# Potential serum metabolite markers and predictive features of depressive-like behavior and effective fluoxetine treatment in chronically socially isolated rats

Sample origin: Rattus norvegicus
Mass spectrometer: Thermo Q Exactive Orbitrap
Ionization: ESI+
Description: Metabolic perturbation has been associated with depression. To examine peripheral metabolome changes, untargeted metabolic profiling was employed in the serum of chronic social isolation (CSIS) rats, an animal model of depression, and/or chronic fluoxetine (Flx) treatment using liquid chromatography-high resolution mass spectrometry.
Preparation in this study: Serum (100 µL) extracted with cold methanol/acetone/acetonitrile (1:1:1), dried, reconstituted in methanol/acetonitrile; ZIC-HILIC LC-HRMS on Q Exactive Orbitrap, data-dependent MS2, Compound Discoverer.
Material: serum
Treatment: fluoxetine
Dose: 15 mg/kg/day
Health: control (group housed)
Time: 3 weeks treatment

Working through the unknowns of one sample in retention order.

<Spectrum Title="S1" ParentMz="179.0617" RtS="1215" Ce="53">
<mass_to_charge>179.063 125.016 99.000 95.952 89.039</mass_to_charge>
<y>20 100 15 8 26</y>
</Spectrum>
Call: Best ion formula, uncertain: C11H12Cl+. (p = 0.69).
Peak formulas, by exact mass: 89.039: C7H5+ (loss of C4H7Cl); 99.000: C5H4Cl+ (loss of C6H8); 125.016: C7H6Cl+ (loss of C4H6); 179.063: C11H12Cl+ (precursor)
Ranked candidates for C11H13ClO [M+H-H2O]+: 13% 1-(4-chlorophenyl)cyclopentan-1-ol, OC1(c2ccc(Cl)cc2)CCCC1; 6% 1-(2-chlorophenyl)cyclopentan-1-ol, OC1(c2ccccc2Cl)CCCC1; 81% not listed

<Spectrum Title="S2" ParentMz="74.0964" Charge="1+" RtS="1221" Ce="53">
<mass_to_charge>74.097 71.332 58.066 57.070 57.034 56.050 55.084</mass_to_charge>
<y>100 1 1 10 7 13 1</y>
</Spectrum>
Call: C4H12N+; most likely C4H11N as [M+H]+. No structure assigned.

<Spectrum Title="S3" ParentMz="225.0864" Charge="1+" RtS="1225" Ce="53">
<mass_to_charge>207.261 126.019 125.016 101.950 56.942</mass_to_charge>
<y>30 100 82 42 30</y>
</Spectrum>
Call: Best ion formula, uncertain: C10H13N2O4+. Some main peaks are unassigned, so the spectrum may be mixed.

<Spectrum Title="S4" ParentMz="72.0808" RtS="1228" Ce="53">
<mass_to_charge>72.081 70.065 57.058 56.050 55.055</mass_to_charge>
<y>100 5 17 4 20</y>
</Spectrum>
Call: Composition C4H10N+; not identified further. (p = 1.00).
Peak formulas, by exact mass: 55.055: C4H7+ (loss of NH3); 56.050: C3H6N+ (loss of CH4); 72.081: C4H10N+ (precursor)

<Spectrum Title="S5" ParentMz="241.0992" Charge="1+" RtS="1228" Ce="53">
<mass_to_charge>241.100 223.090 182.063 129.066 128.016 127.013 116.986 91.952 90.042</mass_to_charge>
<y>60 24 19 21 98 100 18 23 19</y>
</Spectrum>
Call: Mass differences fit H2O to 223.090.

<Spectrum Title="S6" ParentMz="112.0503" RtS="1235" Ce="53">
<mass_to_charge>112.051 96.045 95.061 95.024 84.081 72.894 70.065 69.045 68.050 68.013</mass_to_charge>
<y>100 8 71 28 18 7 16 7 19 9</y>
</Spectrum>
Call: C4H6N3O+; most likely C4H5N3O as [M+H]+. No structure assigned. The spectrum may be mixed.

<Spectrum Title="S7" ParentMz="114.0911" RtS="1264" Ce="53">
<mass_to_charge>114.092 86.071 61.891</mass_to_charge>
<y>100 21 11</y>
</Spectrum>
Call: Composition C6H12NO+; not identified further. A better scan would help confirm this. The spectrum may be mixed.

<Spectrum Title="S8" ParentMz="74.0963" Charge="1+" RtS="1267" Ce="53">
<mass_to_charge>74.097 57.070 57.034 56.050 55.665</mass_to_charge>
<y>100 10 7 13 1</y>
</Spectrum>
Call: Best ion formula, uncertain: C4H12N+.

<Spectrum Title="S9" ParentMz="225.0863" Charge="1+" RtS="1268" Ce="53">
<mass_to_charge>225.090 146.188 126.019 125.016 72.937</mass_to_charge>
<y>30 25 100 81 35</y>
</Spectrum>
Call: Composition C12H15ClNO+; not identified further. The selected precursor is its M+1 isotope peak.

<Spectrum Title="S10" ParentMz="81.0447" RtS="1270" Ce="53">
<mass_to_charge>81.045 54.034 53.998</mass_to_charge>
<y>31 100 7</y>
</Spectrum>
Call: C4H5N2+; most likely C4H4N2 as [M+H]+. No structure assigned. (p = 0.85).
Peak formulas, by exact mass: 54.034: C3H4N+ (loss of HCN); 81.045: C4H5N2+ (precursor)
Ranked candidates for C4H4N2 [M+H]+: 37% Pyrimidine, c1cncnc1; 25% Pyrazine, c1cnccn1; 10% Pyridazine, c1ccnnc1; 28% not listed

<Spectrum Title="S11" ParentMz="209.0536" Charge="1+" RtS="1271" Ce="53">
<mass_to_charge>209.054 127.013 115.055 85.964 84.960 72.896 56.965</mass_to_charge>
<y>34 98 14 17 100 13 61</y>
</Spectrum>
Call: Composition C12H12ClO+; not identified further. The selected precursor is its M+2 isotope peak.

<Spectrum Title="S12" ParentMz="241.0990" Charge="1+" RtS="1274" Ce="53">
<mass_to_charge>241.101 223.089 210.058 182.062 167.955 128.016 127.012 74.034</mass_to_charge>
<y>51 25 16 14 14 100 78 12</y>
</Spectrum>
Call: Mass differences fit H2O to 223.089, CH5N to 210.058.

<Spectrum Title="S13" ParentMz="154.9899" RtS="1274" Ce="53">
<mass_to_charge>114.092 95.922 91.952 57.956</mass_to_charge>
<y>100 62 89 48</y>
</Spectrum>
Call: Reads as inorganic or metal-containing ion. (p = 0.65)

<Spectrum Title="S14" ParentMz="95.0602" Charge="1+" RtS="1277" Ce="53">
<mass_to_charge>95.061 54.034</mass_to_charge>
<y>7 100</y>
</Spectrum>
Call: Composition C5H7N2+; not identified further. A better scan would help confirm this. (p = 0.98).
Peak formulas, by exact mass: 54.034: C3H4N+ (loss of C2H3N); 95.061: C5H7N2+ (precursor)

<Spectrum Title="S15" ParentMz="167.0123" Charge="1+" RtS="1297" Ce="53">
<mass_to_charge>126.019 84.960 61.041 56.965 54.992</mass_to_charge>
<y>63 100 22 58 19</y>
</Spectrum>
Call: Reads as inorganic or metal-containing ion. A better scan would help confirm this. (p = 0.78)

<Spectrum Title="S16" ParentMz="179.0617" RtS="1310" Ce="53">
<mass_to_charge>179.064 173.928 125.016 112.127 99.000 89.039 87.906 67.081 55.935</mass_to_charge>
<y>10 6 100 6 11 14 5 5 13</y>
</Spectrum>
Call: Best ion formula, uncertain: C11H12Cl+. (p = 0.69).
Peak formulas, by exact mass: 89.039: C7H5+ (loss of C4H7Cl); 99.000: C5H4Cl+ (loss of C6H8); 125.016: C7H6Cl+ (loss of C4H6); 179.064: C11H12Cl+ (precursor)
Ranked candidates for C11H13ClO [M+H-H2O]+: 13% 1-(4-chlorophenyl)cyclopentan-1-ol, OC1(c2ccc(Cl)cc2)CCCC1; 6% 1-(2-chlorophenyl)cyclopentan-1-ol, OC1(c2ccccc2Cl)CCCC1; 81% not listed

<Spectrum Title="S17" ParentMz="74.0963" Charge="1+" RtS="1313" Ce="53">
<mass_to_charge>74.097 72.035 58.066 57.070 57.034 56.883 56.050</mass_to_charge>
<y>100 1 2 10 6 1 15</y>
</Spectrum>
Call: C4H12N+; most likely C4H11N as [M+H]+. No structure assigned.

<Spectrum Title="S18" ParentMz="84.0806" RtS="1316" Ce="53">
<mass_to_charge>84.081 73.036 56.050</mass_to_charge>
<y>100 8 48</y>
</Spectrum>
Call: Composition C5H10N+; not identified further. A better scan would help confirm this. (p = 0.98) The spectrum may be mixed.
Peak formulas, by exact mass: 56.050: C3H6N+ (loss of C2H4); 84.081: C5H10N+ (precursor)
Ranked candidates for C5H11NO [M+H-H2O]+: 22% Prolinol, OCC1CCCN1; 78% not listed

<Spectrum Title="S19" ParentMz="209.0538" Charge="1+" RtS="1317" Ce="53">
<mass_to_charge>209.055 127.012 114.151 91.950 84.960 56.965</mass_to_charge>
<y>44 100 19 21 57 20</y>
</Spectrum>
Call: Composition C12H12ClO+; not identified further. The selected precursor is its M+2 isotope peak.

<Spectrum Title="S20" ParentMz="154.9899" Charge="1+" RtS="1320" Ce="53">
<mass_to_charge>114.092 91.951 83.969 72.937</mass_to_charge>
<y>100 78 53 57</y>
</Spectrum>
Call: Reads as inorganic or metal-containing ion. (p = 0.65)

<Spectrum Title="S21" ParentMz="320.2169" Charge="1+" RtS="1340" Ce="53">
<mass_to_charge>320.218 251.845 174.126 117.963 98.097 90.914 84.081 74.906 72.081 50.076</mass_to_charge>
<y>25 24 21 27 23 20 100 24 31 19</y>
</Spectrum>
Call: Candidate ion formulas, none certain: C14H30N3O5+ (score 0.20, explains 51%).

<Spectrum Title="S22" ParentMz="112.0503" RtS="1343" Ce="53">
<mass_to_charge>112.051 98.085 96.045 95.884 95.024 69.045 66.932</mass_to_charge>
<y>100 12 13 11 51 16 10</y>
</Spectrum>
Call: Tentatively Cytosine, N=c1ccnc(O)[nH]1 (C4H5N3O, [M+H]+). (p = 0.56).
Peak formulas, by exact mass: 69.045: C3H5N2+ (loss of HNCO); 95.024: C4H3N2O+ (loss of NH3); 112.051: C4H6N3O+ (precursor)
Ranked candidates for C4H5N3O [M+H]+: 56% Cytosine, N=c1ccnc(O)[nH]1; 3% Imexon, NC1=NC(=O)N2CC12; 41% not listed

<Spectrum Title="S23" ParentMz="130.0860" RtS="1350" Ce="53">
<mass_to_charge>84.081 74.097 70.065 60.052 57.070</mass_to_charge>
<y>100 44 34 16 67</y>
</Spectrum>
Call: C6H12NO2+; most likely C6H11NO2 as [M+H]+. No structure assigned. (p = 0.71) The spectrum may be mixed.
Peak formulas, by exact mass: 57.070: C4H9+ (loss of C2H3NO2); 70.065: C4H8N+ (loss of C2H4O2); 74.097: C4H12N+ (loss of C2O2); 84.081: C5H10N+ (loss of CH2O2)
Ranked candidates for C6H11NO2 [M+H]+: 34% Pipecolic acid, O=C(O)C1CCCCN1; 66% not listed

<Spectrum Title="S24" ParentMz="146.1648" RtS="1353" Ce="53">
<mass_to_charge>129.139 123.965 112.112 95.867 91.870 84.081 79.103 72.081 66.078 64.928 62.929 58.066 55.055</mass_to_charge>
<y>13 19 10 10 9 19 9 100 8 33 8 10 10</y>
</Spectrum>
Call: Likely spermidine, NCCCCNCCCN (C7H19N3, [M+H]+). (p = 0.79).
Peak formulas, by exact mass: 55.055: C4H7+ (loss of C3H13N3); 58.066: C3H8N+ (loss of C4H12N2); 72.081: C4H10N+ from *CCCCN; 129.139: C7H17N2+ (loss of NH3)
Ranked candidates for C7H19N3 [M+H]+: 79% spermidine, NCCCCNCCCN; 21% not listed

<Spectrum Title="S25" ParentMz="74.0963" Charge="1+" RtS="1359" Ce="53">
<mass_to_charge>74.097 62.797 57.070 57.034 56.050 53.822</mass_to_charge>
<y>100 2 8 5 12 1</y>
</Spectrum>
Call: Best ion formula, uncertain: C4H12N+.

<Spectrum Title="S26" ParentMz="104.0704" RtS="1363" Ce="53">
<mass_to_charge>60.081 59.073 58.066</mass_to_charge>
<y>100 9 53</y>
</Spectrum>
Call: C4H10NO2+; most likely C4H9NO2 as [M+H]+. No structure assigned. (p = 0.74) The spectrum may be mixed.
Peak formulas, by exact mass: 58.066: C3H8N+ (loss of CH2O2); 60.081: C3H10N+ (loss of CO2)

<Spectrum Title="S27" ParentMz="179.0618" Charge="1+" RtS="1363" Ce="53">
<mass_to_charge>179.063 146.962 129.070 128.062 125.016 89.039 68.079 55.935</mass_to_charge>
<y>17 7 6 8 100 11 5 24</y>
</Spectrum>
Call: Best ion formula, uncertain: C11H12Cl+. (p = 0.69).
Peak formulas, by exact mass: 89.039: C7H5+ (loss of C4H7Cl); 125.016: C7H6Cl+ (loss of C4H6); 129.070: C10H9+ (loss of CH3Cl); 179.063: C11H12Cl+ (precursor)
Ranked candidates for C11H13ClO [M+H-H2O]+: 13% 1-(4-chlorophenyl)cyclopentan-1-ol, OC1(c2ccc(Cl)cc2)CCCC1; 6% 1-(2-chlorophenyl)cyclopentan-1-ol, OC1(c2ccccc2Cl)CCCC1; 81% not listed

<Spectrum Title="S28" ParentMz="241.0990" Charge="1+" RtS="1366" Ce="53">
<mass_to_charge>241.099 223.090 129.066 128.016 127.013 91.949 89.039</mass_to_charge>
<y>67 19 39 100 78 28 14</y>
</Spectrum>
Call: Mass differences fit H2O to 223.090.

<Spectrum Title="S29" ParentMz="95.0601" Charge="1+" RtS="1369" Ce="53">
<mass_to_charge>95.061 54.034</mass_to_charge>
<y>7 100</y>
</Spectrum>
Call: Composition C5H7N2+; not identified further. (p = 1.00).
Peak formulas, by exact mass: 54.034: C3H4N+ (loss of C2H3N); 95.061: C5H7N2+ (precursor)
